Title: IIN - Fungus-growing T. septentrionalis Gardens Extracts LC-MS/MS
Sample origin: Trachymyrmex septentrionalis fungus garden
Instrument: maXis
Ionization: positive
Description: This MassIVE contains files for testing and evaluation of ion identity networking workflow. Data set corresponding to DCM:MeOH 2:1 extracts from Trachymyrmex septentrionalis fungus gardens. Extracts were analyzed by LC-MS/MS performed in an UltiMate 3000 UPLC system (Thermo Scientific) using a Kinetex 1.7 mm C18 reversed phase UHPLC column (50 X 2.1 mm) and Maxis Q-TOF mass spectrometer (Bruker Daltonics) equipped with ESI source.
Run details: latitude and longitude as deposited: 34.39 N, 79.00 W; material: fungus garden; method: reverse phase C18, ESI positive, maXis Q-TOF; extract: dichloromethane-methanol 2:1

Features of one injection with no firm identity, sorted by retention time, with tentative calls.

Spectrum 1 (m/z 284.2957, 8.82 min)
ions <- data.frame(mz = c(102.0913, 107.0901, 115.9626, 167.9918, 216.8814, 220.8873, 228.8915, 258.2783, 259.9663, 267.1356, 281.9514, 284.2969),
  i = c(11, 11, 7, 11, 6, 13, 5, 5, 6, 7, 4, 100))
Ion formula probably C18H38NO+.

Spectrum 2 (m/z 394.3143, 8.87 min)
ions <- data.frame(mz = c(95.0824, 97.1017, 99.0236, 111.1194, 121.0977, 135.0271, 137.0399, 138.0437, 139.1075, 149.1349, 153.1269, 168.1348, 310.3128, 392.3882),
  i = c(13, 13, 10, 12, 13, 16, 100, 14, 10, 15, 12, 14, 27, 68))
Fragments with one fitting formula: 97.1017 C7H13+. No confident formula. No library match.

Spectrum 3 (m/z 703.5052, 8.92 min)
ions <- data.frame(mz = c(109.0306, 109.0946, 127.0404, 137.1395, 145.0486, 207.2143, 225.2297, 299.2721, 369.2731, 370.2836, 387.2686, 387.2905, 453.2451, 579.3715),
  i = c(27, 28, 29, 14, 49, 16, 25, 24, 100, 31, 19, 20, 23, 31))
No confident formula. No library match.

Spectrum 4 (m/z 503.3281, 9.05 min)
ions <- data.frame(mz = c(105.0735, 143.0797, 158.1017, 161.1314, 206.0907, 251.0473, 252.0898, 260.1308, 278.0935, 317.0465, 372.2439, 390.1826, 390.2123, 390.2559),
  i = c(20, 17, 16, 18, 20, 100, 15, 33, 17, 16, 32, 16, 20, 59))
Ion formula probably C30H48O4P+. A better scan would help confirm this.

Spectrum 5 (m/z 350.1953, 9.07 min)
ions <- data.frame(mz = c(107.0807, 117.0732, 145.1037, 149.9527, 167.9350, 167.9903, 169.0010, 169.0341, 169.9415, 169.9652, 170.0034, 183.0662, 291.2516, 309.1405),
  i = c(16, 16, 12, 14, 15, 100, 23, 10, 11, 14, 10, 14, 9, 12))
Ion formula probably C20H32NS2+. A better scan would help confirm this.

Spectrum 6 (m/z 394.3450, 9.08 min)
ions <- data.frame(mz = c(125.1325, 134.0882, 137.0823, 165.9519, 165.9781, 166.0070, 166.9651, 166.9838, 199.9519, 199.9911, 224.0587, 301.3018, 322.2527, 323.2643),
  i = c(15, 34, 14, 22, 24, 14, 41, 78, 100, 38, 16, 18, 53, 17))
Ion formula probably C28H44N+. A better scan would help confirm this. Some main peaks are unassigned, so the spectrum may be mixed.

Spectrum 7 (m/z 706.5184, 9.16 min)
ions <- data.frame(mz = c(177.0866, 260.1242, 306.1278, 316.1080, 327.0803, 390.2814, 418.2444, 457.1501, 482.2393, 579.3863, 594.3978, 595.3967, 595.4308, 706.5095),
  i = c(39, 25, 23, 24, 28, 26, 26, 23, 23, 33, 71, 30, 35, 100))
No confident formula. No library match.

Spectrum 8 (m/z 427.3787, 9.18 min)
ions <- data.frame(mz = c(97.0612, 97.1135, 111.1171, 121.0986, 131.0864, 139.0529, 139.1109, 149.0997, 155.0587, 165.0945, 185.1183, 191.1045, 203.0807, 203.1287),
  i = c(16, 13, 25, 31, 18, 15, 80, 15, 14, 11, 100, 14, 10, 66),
  ann = c(NA, NA, "C8H15+", NA, "C10H11+", NA, "C9H15O+", NA, NA, NA, "C10H17O3+", NA, NA, "C10H19O4+"))
Ion C26H51O4+, likely [M+H]+ of C26H50O4; structure open. Likely class: Fatty Acyls. A better scan would help confirm this. Confidence 0.82.
Structure candidates for C26H50O4 [M+H]+, most likely first: Dioctyl sebacate, CCCCCCCCOC(=O)CCCCCCCCC(=O)OCCCCCCCC: 0.23 | bis (2ethylhexyl) sebacate, CCCCC(CC)COC(=O)CCCCCCCCC(=O)OCC(CC)CCCC: 0.04 | 10-hexadecoxy-10-oxodecanoic acid, CCCCCCCCCCCCCCCCOC(=O)CCCCCCCCC(=O)O: 0.04 | dioctan-2-yl decanedioate, CCCCCCC(C)OC(=O)CCCCCCCCC(=O)OC(C)CCCCCC: 0.03 | not listed: 0.66

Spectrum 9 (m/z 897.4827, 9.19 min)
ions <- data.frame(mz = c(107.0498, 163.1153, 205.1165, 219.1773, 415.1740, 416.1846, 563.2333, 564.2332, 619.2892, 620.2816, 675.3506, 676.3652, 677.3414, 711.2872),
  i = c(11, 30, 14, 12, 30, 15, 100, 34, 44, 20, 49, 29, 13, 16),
  ann = c("C7H7O+", NA, NA, NA, "C23H27O7+", NA, NA, NA, "C36H43O9+", NA, "C40H51O9+", NA, "C43H49O7+", NA))
Ion formula probably C53H69O12+. Confidence 0.57.
Structure candidates for C53H68O12 [M+H]+, most likely first: CC(C)(C)c1cc(CCC(=O)OCC(COC(=O)CCc2ccc(O)cc2)(COC(=O)CCc2ccc(O)cc2)COC(=O)CCc2cc(C(C)(C)C)c(O)c(C(C)(C)C)c2)ccc1O (in silico): 0.14 | not listed: 0.86

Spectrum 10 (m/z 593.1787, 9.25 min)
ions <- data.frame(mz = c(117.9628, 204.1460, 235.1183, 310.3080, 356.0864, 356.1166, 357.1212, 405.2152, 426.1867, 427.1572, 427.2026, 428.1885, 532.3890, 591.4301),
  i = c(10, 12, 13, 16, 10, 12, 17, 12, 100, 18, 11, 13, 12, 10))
No confident formula. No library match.

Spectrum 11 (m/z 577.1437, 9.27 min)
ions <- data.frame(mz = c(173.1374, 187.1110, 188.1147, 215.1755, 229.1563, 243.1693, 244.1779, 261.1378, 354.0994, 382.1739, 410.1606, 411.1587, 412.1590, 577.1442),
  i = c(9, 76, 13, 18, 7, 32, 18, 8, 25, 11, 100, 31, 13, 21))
No confident formula. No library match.

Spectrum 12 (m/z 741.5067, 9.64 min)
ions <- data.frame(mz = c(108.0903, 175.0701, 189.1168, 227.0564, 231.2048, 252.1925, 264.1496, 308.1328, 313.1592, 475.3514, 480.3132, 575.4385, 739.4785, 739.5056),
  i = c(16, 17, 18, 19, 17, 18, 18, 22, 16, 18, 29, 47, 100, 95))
Ion formula probably C41H74O9P+. A better scan would help confirm this.

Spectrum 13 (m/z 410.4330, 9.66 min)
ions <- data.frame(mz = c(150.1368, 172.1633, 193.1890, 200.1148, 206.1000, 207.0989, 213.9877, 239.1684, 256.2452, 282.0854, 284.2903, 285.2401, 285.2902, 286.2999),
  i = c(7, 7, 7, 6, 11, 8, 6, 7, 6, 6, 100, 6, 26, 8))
Ion formula probably C27H56NO+. Some main peaks are unassigned, so the spectrum may be mixed.

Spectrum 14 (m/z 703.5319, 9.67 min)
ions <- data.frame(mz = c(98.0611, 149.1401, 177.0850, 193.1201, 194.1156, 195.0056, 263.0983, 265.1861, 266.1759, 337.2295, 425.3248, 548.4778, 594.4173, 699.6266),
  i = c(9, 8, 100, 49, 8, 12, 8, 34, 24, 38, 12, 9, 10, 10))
Fragments with one fitting formula: 149.1401 C5H17N4O+, 98.0611 C5H8NO+. No confident formula. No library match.

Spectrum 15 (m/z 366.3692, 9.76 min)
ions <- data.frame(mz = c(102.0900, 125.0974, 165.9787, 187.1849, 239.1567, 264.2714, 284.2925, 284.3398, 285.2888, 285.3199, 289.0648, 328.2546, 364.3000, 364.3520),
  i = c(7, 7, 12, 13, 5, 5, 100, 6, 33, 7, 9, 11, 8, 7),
  ann = c("C5H12NO+", "C8H13O+", NA, NA, NA, NA, "C18H38NO+ (loss of C6H10)", NA, NA, NA, NA, NA, NA, NA))
Likely N-cyclohexyloctadecanamide, CCCCCCCCCCCCCCCCCC(=O)NC1CCCCC1 or a close isomer (C24H47NO, [M+H]+). A better scan would help confirm this. Confidence 0.73.
Structure candidates for C24H47NO [M+H]+, most likely first: N-cyclohexyloctadecanamide, CCCCCCCCCCCCCCCCCC(=O)NC1CCCCC1: 0.73 | not listed: 0.27
